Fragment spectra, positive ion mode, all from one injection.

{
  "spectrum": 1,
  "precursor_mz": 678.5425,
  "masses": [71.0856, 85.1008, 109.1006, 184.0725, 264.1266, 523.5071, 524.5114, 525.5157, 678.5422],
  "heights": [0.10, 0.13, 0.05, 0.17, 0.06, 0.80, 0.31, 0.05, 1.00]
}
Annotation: By mass alone: 109.1006 C8H13+, 85.1008 C6H13+, 71.0856 C5H11+. Formula: undetermined. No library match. Elutes at 17.4 min.

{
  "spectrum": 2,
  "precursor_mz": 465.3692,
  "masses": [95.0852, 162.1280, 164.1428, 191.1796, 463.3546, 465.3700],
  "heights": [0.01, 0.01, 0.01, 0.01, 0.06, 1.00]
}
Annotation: Tentative composition C30H50NaO2+. Elutes at 17.4 min.

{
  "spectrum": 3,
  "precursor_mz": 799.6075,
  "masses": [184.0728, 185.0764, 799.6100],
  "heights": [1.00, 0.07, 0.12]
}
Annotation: Tentative composition C45H85NO8P+. Elutes at 17.5 min.

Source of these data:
Organism or sample type: Hyrtios (sponge)
Material: frozen sponge tissue
Extract: dichloromethane-methanol (1:1)
Setting: Solomon Islands
Method: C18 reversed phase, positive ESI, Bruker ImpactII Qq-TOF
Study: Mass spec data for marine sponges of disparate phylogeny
